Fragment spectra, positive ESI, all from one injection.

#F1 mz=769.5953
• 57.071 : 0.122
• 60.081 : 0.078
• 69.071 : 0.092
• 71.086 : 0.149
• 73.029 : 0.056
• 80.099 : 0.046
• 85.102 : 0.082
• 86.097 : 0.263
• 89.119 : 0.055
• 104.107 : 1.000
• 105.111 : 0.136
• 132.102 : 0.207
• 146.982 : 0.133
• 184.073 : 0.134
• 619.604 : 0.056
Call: By mass alone: 132.102 C6H14NO2+, 104.107 C5H14NO+, 86.097 C5H12N+, 85.102 C6H13+, 73.029 C3H5O2+, 71.086 C5H11+, 69.071 C5H9+, 60.081 C3H10N+. Often a marker: 104.107 (choline); isomers are possible. RT = 20.7 min

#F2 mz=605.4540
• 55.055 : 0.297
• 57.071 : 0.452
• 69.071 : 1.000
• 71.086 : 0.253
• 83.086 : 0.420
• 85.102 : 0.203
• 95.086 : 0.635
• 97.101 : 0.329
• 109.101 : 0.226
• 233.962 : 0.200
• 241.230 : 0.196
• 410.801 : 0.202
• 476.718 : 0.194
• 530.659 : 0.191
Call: By mass alone: 109.101 C8H13+, 97.101 C7H13+, 95.086 C7H11+, 83.086 C6H11+, 71.086 C5H11+. RT = 20.1 min

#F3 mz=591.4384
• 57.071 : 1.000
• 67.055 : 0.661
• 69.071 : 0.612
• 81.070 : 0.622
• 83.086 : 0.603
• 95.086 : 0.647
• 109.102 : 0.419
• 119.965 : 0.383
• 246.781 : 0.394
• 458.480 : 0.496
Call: Ion formula probably C37H60NaO4+. This ion alone may not settle the call. (p = 0.55). RT = 20.2 min.
Peak assignments: 57.071 C4H9+; 67.055 C5H7+; 69.071 C5H9+; 81.070 C6H9+; 83.086 C6H11+; 95.086 C7H11+; 109.102 C8H13+

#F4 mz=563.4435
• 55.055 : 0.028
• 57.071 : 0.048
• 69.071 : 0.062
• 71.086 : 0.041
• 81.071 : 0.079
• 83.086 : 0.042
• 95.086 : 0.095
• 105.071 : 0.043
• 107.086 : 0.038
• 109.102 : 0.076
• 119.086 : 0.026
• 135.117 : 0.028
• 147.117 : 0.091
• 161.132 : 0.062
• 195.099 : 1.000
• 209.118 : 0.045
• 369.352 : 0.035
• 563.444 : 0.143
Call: Ion formula probably C36H60NaO3+. Class: Steroids and steroid derivatives. (p = 0.61). RT = 21.0 min.
Candidates for C36H60O3 [M+Na]+, with the chance of each: CC(C)CCCC(C)C1CCC2C3CC=C4CC(OC(=O)CCCCCCCC=O)CCC4(C)C3CCC12C, p=34%; CC(=O)CCCCCCC(=O)OC1CCC2(C)C(=CCC3C2CCC2(C)C(C(C)CCCC(C)C)CCC32)C1, p=7%; none of these, p=59%
Peak assignments: 57.071 C4H9+; 69.071 C5H9+; 71.086 C5H11+; 81.071 C6H9+; 83.086 C6H11+; 95.086 C7H11+; 105.071 C8H9+; 109.102 C8H13+; 147.117 C11H15+; 161.132 C12H17+; 195.099 C9H16NaO3+; 209.118 C12H17O3+; 563.444 precursor

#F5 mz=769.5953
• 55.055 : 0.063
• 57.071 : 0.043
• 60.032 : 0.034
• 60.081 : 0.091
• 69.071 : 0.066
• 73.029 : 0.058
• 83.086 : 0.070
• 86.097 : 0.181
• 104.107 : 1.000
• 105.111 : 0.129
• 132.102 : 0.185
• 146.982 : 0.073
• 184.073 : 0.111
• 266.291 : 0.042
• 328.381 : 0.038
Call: By mass alone: 104.107 C5H14NO+, 86.097 C5H12N+, 83.086 C6H11+, 73.029 C3H5O2+, 69.071 C5H9+, 60.081 C3H10N+. Often a marker: 104.107 (choline); isomers are possible. RT = 20.6 min

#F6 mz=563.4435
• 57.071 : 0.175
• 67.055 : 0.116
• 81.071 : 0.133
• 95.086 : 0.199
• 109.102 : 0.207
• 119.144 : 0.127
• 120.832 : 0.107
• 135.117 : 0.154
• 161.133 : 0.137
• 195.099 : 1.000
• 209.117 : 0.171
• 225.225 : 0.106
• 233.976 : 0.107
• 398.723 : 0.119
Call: Ion formula probably C36H60NaO3+. (p = 0.61). RT = 20.9 min.
Candidates for C36H60O3 [M+Na]+, with the chance of each: CC(C)CCCC(C)C1CCC2C3CC=C4CC(OC(=O)CCCCCCCC=O)CCC4(C)C3CCC12C, p=33%; CC(=O)CCCCCCC(=O)OC1CCC2(C)C(=CCC3C2CCC2(C)C(C(C)CCCC(C)C)CCC32)C1, p=7%; none of these, p=60%
Peak assignments: 57.071 C4H9+; 67.055 C5H7+; 81.071 C6H9+; 95.086 C7H11+; 109.102 C8H13+; 135.117 C10H15+; 161.133 C12H17+; 195.099 C9H16NaO3+; 209.117 C10H18NaO3+

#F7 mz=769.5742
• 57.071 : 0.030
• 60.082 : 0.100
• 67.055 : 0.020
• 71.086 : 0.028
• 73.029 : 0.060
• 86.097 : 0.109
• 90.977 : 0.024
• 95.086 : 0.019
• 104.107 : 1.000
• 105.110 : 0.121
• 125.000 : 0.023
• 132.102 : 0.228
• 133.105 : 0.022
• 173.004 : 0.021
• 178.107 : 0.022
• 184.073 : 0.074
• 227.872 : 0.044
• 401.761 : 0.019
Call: By mass alone: 104.107 C5H14NO+, 86.097 C5H12N+, 73.029 C3H5O2+. Often a marker: 104.107 (choline); isomers are possible. RT = 20.4 min

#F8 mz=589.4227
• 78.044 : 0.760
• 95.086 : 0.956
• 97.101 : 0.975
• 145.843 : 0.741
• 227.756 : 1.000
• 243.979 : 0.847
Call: Ion formula probably C32H62O7P+. RT = 19.6 min

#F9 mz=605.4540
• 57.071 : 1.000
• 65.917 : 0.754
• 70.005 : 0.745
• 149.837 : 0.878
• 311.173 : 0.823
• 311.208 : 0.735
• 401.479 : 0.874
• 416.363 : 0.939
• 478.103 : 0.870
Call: Ion formula probably C33H66O7P+. A better scan would help confirm this. Some main peaks are unassigned, so the spectrum may be mixed. RT = 19.6 min

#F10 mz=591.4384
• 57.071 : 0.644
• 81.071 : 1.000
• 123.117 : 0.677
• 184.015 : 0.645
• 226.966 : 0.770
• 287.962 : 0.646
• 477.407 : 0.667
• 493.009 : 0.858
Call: Ion formula probably C37H60NaO4+. This ion alone may not settle the call. (p = 0.54). RT = 20.2 min.
Peak assignments: 57.071 C4H9+; 81.071 C6H9+; 123.117 C9H15+; 184.015 C9H5NaO3+•

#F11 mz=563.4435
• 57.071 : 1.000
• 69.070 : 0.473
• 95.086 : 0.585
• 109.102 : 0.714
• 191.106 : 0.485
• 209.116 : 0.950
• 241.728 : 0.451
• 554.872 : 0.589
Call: C36H60NaO3+; most likely C36H60O3 as [M+Na]+. No structure assigned. Class: Steroids and steroid derivatives. A better scan would help confirm this. (p = 0.72). RT = 20.1 min.
Candidates for C36H60O3 [M+Na]+, with the chance of each: CC(=O)CCCCCCC(=O)OC1CCC2(C)C(=CCC3C2CCC2(C)C(C(C)CCCC(C)C)CCC32)C1, p=12%; CC(C)CCCC(C)C1CCC2C3CC=C4CC(OC(=O)CCCCCCCC=O)CCC4(C)C3CCC12C, p=11%; none of these, p=77%
Peak assignments: 57.071 C4H9+; 69.070 C5H9+; 95.086 C7H11+; 109.102 C8H13+; 209.116 C10H18NaO3+

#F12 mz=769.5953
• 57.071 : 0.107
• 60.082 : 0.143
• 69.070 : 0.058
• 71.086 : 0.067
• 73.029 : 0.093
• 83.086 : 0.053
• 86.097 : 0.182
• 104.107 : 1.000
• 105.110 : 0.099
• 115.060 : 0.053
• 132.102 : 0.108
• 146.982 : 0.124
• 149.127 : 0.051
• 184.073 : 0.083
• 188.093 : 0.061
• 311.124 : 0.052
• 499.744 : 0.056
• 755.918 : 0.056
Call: By mass alone: 104.107 C5H14NO+, 86.097 C5H12N+, 83.086 C6H11+, 73.029 C3H5O2+, 69.070 C5H9+. Often a marker: 104.107 (choline); isomers are possible. RT = 20.8 min

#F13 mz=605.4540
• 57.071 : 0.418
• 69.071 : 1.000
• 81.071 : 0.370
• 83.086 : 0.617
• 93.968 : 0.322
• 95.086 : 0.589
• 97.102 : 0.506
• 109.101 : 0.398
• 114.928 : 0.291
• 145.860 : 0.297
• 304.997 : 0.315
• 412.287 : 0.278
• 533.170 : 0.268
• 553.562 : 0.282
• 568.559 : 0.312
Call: A weak lead: PA O-30:1, C33H65O7P, [M+H]+. (p = 0.53). RT = 20.3 min.
Peak assignments: 57.071 C4H9+; 69.071 C5H9+; 81.071 C6H9+; 83.086 C6H11+; 95.086 C7H11+; 97.102 C7H13+; 109.101 C8H13+

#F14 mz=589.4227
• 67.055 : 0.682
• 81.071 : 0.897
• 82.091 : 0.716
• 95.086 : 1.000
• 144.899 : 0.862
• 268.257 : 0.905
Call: C32H62O7P+; most likely C32H63O8P as [M+H-H2O]+. No structure assigned. A better scan would help confirm this. (p = 0.77). RT = 19.8 min.
Peak assignments: 67.055 C5H7+; 81.071 C6H9+; 95.086 C7H11+

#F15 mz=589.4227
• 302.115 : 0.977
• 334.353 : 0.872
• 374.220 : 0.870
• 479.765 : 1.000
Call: Ion formula probably C32H62O7P+. A better scan would help confirm this. RT = 20.0 min

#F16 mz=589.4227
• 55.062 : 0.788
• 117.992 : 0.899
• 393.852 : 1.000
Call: Ion formula probably C32H62O7P+. A better scan would help confirm this. RT = 20.0 min

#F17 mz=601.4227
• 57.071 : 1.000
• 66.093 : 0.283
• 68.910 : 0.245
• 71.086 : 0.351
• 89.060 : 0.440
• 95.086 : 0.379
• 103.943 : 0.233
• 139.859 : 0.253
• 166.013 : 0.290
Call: By mass alone: 95.086 C7H11+, 89.060 C4H9O2+, 71.086 C5H11+. Often a marker: 89.060 (polyethylene glycol unit); isomers are possible. RT = 20.7 min

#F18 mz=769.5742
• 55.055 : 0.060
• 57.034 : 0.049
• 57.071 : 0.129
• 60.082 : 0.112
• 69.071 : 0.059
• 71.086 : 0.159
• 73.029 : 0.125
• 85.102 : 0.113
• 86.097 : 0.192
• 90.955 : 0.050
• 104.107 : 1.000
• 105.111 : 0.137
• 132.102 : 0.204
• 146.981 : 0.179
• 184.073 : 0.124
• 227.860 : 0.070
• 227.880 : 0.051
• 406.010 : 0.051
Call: By mass alone: 104.107 C5H14NO+, 86.097 C5H12N+, 85.102 C6H13+, 73.029 C3H5O2+, 71.086 C5H11+. Often a marker: 104.107 (choline); isomers are possible. RT = 20.7 min

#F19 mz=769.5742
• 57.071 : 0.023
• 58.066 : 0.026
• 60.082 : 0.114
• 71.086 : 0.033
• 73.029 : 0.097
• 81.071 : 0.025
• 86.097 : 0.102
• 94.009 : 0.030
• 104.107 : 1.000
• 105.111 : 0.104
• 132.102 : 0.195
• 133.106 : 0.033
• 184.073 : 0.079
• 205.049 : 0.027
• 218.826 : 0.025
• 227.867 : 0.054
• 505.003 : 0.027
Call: By mass alone: 104.107 C5H14NO+, 86.097 C5H12N+, 73.029 C3H5O2+. Often a marker: 104.107 (choline); isomers are possible. RT = 20.5 min

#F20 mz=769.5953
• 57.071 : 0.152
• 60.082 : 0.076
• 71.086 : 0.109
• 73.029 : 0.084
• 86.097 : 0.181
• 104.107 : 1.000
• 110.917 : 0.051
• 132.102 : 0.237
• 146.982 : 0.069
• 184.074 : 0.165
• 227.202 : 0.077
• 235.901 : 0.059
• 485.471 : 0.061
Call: By mass alone: 104.107 C5H14NO+, 86.097 C5H12N+, 71.086 C5H11+. Often a marker: 104.107 (choline); isomers are possible. RT = 20.9 min

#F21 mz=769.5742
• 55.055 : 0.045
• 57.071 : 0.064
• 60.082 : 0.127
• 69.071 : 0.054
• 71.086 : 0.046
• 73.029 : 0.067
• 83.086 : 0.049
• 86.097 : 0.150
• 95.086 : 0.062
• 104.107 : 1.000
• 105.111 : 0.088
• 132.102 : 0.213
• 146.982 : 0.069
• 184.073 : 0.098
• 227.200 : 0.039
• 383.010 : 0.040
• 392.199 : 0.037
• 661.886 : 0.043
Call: By mass alone: 132.102 C6H14NO2+, 104.107 C5H14NO+, 95.086 C7H11+, 86.097 C5H12N+, 73.029 C3H5O2+. Often a marker: 104.107 (choline); isomers are possible. RT = 20.6 min

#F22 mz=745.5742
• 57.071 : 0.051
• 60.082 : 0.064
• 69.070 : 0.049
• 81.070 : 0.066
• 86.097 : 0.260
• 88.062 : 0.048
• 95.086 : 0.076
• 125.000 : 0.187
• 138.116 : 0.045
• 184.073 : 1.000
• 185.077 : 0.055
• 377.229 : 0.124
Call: By mass alone: 95.086 C7H11+, 86.097 C5H12N+, 81.070 C6H9+. RT = 20.9 min

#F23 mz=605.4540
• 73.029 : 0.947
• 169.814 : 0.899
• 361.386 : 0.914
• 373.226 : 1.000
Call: Ion formula probably C33H66O7P+. A better scan would help confirm this. Some main peaks are unassigned, so the spectrum may be mixed. RT = 19.7 min

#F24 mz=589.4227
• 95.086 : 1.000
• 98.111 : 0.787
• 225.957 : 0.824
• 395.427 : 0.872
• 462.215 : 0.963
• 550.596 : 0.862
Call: Ion formula probably C32H62O7P+. A better scan would help confirm this. RT = 20.1 min

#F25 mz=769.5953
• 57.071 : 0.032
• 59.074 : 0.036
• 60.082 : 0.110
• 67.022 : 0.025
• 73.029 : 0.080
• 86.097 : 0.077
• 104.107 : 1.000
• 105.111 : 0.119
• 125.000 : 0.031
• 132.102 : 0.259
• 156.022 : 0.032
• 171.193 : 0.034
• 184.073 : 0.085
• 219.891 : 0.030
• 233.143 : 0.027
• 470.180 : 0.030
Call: By mass alone: 104.107 C5H14NO+, 86.097 C5H12N+, 73.029 C3H5O2+. Often a marker: 104.107 (choline); isomers are possible. RT = 20.5 min

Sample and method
Sample origin: Homo sapiens
Mass spectrometer: Q Exactive Plus
Sample metadata: extract: MTBE/methanol; material: blood plasma
Study: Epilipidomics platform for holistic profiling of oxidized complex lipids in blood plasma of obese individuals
